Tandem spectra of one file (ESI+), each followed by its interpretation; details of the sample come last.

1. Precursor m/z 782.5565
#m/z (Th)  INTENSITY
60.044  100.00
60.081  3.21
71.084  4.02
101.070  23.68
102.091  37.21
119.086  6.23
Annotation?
Low-mass fragments fit 119.086 C9H11+, 101.070 C4H9N2O+, 60.044 C2H6NO+. No confident formula. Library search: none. Retention 426 s.

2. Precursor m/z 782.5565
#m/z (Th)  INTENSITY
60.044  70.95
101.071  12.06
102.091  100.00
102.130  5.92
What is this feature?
Low-mass fragments fit 102.091 C5H12NO+, 101.071 C4H9N2O+, 60.044 C2H6NO+. No confident formula. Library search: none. Retention 428 s.

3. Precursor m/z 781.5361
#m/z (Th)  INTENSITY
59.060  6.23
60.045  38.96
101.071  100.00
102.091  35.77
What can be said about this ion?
Low-mass fragments fit 101.071 C4H9N2O+, 60.045 C2H6NO+, 59.060 C2H7N2+. No confident formula. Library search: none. Retention 430 s.

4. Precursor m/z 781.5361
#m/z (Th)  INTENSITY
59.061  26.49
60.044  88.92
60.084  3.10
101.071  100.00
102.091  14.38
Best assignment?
Low-mass fragments fit 101.071 C4H9N2O+, 60.044 C2H6NO+, 59.061 C2H7N2+. No confident formula. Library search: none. Retention 431 s.

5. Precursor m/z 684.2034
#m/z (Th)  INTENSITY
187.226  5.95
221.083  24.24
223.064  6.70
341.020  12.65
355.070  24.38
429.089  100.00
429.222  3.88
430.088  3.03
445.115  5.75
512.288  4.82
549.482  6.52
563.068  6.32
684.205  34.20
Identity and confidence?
Reads as siloxane background ion. Estimated probability 0.95. Retention 431 s.

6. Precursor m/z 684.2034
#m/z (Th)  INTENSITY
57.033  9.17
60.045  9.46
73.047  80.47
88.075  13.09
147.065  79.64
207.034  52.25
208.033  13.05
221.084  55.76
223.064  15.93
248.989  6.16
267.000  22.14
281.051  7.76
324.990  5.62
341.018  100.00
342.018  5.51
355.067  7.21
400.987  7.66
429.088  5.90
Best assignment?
Reads as siloxane background ion. Estimated probability 0.95. Retention 433 s.

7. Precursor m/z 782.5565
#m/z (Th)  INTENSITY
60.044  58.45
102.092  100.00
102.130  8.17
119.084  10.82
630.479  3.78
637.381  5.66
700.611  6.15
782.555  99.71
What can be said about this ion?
Low-mass fragments fit 102.092 C5H12NO+, 60.044 C2H6NO+. No confident formula. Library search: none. Retention 434 s.

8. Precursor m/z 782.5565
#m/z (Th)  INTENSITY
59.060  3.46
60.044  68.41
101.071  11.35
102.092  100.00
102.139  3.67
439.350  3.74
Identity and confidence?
Low-mass fragments fit 102.092 C5H12NO+, 101.071 C4H9N2O+, 60.044 C2H6NO+. No confident formula. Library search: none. Retention 434 s.

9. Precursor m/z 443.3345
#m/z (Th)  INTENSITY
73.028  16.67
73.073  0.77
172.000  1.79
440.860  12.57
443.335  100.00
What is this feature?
Tentative composition C23H48NaO6+. A better scan would help confirm this. Estimated probability 0.84. Retention 435 s.
Peak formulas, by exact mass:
- 73.028 C3H5O2+
- 443.335 C23H48NaO6+ (precursor)
Candidates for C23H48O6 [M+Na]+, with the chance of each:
- 2-[2-[2-[2-(2-tridecoxyethoxy)ethoxy]ethoxy]ethoxy]ethanol, CCCCCCCCCCCCCOCCOCCOCCOCCOCCO: 0.20
- CC(C)CCCCCCCCCCOCCOCCOCCOCCOCCO: 0.03
- CCCCCCCCCC(CCC)OCCOCCOCCOCCOCCO: 0.03
- something else: 0.74

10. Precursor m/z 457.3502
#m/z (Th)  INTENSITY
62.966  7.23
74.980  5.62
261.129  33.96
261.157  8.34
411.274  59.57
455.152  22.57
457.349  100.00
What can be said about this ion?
Tentative composition C24H50NaO6+. A better scan would help confirm this. Retention 437 s.

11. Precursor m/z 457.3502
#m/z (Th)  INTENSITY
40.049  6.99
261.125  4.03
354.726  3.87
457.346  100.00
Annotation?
Tentative composition C24H50NaO6+. A better scan would help confirm this. Retention 438 s.

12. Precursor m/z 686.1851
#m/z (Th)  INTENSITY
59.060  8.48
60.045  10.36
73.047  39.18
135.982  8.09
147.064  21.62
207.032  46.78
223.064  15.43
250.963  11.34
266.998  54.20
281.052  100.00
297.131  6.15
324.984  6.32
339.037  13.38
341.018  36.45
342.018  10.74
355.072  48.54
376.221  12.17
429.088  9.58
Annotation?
Low-mass fragments fit 60.045 C2H6NO+, 59.060 C2H7N2+. No confident formula. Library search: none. Retention 440 s.

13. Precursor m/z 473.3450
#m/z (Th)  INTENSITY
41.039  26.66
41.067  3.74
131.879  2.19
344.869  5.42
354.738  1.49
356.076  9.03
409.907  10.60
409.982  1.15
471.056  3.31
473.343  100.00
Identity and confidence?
Tentative composition C24H50NaO7+. A better scan would help confirm this. Retention 441 s.

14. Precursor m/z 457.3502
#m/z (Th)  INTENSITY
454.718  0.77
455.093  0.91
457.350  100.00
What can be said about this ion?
Tentative composition C24H50NaO6+. A better scan would help confirm this. Retention 442 s.

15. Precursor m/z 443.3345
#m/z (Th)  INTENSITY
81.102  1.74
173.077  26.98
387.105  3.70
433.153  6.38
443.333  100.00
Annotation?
Tentative composition C23H48NaO6+. A better scan would help confirm this. Estimated probability 0.69. Retention 443 s.
Peak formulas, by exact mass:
- 173.077 C6H14NaO4+
- 443.333 C23H48NaO6+ (precursor)

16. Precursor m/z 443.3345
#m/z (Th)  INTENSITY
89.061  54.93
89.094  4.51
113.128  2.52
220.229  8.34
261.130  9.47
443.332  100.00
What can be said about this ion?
Tentative composition C23H48NaO6+. A better scan would help confirm this. Retention 451 s.

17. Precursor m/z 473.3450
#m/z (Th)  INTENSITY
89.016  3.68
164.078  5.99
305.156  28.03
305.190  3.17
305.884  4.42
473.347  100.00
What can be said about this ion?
[M+Na]+ of C24H50O7; a weak lead is Hexaethylene glycol monododecyl ether, CCCCCCCCCCCCOCCOCCOCCOCCOCCOCCO or something close to it. Class: Organooxygen compounds. Estimated probability 0.56. Retention 459 s.
Peak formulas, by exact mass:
- 305.156 C12H26NaO7+
- 473.347 C24H50NaO7+ (precursor)
Candidates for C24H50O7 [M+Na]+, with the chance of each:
- Hexaethylene glycol monododecyl ether, CCCCCCCCCCCCOCCOCCOCCOCCOCCOCCO: 0.56
- something else: 0.44

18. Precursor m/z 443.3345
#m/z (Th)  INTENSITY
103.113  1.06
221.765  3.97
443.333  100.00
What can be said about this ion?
Tentative composition C23H48NaO6+. A better scan would help confirm this. Retention 460 s.

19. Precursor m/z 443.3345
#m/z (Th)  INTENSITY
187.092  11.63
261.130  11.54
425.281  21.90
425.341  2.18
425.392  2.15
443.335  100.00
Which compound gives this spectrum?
Tentative composition C23H48NaO6+. A better scan would help confirm this. Retention 463 s.

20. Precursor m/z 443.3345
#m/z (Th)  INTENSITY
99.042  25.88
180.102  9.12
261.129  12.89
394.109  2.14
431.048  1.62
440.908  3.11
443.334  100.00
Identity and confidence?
Tentative composition C23H48NaO6+. A better scan would help confirm this. Estimated probability 0.70. Retention 464 s.
Peak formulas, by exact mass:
- 99.042 C3H8NaO2+
- 261.129 C10H22NaO6+
- 443.334 C23H48NaO6+ (precursor)
Candidates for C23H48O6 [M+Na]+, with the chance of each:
- 2-[2-[2-[2-(2-tridecoxyethoxy)ethoxy]ethoxy]ethoxy]ethanol, CCCCCCCCCCCCCOCCOCCOCCOCCOCCO: 0.17
- something else: 0.83

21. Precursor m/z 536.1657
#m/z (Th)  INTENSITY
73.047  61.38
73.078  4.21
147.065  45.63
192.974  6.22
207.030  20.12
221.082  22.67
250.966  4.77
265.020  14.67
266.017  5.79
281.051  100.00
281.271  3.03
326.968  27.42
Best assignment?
Reads as siloxane background ion. Estimated probability 0.95. Retention 469 s.

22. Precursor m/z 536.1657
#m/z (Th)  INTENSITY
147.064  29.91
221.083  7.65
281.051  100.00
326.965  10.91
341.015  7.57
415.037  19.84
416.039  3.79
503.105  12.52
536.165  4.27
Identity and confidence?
Reads as siloxane background ion. Estimated probability 0.95. Retention 470 s.

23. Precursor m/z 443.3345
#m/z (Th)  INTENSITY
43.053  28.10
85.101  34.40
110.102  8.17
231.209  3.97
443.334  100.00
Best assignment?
Tentative composition C23H48NaO6+. A better scan would help confirm this. Estimated probability 0.69. Retention 477 s.
Peak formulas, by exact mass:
- 85.101 C6H13+
- 443.334 C23H48NaO6+ (precursor)

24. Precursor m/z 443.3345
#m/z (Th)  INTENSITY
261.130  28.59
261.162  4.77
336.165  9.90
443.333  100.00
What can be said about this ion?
Tentative composition C23H48NaO6+. Class: Organooxygen compounds. Estimated probability 0.80. Retention 489 s.
Peak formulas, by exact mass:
- 261.130 C10H22NaO6+
- 443.333 C23H48NaO6+ (precursor)
Candidates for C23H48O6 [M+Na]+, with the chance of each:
- 2-[2-[2-[2-(2-tridecoxyethoxy)ethoxy]ethoxy]ethoxy]ethanol, CCCCCCCCCCCCCOCCOCCOCCOCCOCCO: 0.26
- something else: 0.74

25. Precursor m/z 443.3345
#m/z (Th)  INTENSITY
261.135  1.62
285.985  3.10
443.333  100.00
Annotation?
Tentative composition C23H48NaO6+. A better scan would help confirm this. Retention 495 s.

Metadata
Organism or sample type: Thapsia garganica
Preparation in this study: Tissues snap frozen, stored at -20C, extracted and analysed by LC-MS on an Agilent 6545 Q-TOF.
Dataset: Thapsia Chemical Defense
Tags: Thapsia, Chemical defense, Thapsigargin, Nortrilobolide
